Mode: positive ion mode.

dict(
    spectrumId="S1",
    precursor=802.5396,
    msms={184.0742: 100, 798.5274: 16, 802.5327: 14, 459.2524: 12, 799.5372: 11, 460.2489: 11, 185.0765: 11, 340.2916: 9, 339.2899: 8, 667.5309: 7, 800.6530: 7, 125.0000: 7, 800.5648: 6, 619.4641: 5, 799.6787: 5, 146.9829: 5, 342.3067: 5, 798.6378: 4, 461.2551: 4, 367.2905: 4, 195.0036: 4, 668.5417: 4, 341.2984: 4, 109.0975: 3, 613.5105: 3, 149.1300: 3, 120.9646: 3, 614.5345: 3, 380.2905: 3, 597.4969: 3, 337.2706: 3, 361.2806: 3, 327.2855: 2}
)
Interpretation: C46H77NO8P+; most likely C46H76NO8P as [M+H]+. No structure assigned. Likely class: Glycerophospholipids. RT = 751 s

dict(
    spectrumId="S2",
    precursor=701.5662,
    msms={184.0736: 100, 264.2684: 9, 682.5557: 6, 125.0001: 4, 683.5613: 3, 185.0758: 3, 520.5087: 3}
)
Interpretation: Likely the lipid SM 34:2;O2 (C39H77N2O6P, [M+H]+). This scan alone may not settle the call. RT = 755 s

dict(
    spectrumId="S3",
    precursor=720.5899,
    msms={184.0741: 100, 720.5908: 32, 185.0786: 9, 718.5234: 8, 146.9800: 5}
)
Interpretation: C40H83NO7P+; most likely C40H82NO7P as [M+H]+. No structure assigned. Likely class: Glycerophospholipids. RT = 758 s

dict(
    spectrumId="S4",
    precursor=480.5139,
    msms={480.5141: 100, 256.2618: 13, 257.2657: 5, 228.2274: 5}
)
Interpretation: Ion formula probably C32H66NO+. This scan alone may not settle the call. RT = 763 s

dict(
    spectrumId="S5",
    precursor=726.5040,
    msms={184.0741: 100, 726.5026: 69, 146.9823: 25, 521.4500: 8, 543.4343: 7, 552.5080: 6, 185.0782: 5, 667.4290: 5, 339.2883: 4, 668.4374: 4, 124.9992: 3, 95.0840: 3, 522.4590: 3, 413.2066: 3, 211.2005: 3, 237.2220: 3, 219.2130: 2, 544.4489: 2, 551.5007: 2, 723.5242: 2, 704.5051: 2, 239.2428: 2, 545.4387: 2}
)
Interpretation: A weak lead: PC 32:4, C40H72NO8P, [M+H]+. This scan alone may not settle the call. RT = 767 s

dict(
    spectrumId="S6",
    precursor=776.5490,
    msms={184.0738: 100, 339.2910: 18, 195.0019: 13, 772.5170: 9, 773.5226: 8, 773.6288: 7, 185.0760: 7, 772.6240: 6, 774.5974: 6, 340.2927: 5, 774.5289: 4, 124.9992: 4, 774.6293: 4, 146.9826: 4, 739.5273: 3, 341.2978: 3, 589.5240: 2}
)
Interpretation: Ion formula probably C41H79NO10P+. Likely class: Glycerophospholipids. This scan alone may not settle the call. RT = 770 s

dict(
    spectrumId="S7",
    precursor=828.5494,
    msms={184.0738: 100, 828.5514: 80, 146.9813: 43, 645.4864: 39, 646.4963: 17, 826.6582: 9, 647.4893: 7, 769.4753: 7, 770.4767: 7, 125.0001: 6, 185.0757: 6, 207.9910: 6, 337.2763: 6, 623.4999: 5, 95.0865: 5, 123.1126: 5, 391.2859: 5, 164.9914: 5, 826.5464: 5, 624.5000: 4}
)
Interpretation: Ion formula probably C46H80NNaO8P+. Likely class: Glycerophospholipids. RT = 771 s

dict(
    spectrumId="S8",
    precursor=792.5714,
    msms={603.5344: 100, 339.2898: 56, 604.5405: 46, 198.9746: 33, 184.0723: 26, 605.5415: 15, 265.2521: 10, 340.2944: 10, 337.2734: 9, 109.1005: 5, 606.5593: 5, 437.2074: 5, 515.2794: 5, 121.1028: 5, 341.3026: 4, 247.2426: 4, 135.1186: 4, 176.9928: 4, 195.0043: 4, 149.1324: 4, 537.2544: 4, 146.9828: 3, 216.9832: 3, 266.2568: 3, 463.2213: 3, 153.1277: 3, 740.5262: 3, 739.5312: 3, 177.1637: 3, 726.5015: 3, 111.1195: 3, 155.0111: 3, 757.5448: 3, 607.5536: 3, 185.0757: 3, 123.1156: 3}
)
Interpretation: Ion formula probably C42H83NO10P+. Likely class: Glycerophospholipids. This scan alone may not settle the call. RT = 775 s

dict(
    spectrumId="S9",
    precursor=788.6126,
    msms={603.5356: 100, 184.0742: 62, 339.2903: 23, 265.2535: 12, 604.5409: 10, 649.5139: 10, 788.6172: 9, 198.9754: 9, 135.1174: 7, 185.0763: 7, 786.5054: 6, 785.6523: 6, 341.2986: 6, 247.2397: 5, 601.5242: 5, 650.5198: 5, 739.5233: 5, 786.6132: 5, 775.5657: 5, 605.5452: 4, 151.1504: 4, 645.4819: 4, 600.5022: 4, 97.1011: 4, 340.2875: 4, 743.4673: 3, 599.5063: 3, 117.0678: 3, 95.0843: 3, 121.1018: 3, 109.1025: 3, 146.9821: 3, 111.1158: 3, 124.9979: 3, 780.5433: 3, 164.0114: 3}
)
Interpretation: C44H87NO8P+; most likely C44H86NO8P as [M+H]+. No structure assigned. Likely class: Glycerophospholipids. This scan alone may not settle the call. RT = 781 s

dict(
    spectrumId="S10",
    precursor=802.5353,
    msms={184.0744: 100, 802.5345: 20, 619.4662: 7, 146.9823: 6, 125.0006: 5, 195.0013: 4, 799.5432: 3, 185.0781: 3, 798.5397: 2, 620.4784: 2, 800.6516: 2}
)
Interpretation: Ion formula probably C44H78NNaO8P+. Likely class: Glycerophospholipids. This scan alone may not settle the call. RT = 784 s

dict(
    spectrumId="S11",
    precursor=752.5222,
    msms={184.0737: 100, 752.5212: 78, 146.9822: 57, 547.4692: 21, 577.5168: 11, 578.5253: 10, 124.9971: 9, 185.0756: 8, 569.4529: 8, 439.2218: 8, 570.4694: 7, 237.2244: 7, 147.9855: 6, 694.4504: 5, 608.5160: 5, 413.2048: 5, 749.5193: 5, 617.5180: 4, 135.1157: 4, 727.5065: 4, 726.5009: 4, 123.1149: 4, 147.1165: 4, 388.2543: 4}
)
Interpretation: Ion formula probably C40H76NNaO8P+. RT = 791 s

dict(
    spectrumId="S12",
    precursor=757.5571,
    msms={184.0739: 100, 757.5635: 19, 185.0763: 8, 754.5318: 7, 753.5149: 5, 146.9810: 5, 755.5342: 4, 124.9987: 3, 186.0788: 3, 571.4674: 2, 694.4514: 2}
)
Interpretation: Likely the lipid PC 34:3 (C42H78NO8P, [M+H]+). The selected precursor is its M+1 isotope peak. RT = 791 s

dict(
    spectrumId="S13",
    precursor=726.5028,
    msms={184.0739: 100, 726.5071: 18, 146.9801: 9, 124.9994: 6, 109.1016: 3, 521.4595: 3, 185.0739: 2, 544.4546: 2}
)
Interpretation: Likely the lipid PC 32:4 (C40H72NO8P, [M+H]+). RT = 798 s

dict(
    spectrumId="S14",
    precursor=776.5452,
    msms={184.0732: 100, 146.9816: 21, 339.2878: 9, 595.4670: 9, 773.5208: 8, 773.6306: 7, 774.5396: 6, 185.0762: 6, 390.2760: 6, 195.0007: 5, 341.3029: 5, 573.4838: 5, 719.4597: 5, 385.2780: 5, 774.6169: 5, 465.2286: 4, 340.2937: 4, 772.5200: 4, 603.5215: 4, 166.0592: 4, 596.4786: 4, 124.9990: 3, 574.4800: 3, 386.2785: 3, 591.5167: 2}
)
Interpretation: Ion formula probably C41H79NO10P+. Likely class: Glycerophospholipids. This scan alone may not settle the call. RT = 810 s

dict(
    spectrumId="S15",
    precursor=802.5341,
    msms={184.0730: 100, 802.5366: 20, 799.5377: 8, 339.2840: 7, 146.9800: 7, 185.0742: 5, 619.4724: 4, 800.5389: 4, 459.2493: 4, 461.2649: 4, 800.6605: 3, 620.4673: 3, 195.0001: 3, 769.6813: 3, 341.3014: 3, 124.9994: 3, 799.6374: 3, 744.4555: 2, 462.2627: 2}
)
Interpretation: C46H77NO8P+; most likely C46H76NO8P as [M+H]+. No structure assigned. This scan alone may not settle the call. RT = 815 s

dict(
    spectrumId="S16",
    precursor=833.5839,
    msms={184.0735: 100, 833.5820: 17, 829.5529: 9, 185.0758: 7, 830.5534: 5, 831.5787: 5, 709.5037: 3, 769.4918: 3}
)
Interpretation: A weak lead: PC 40:7, C48H82NO8P, [M+H]+. The selected precursor is its M+1 isotope peak. RT = 815 s

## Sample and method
Organism or sample type: Homo sapiens
Acquired on: maXis
Extract: ethyl acetate:methanol:water 2:2:1
Material: lung tissue
Clinical group: cystic fibrosis
Data set: Cystic Fibrosis Human lung tissue
Accession: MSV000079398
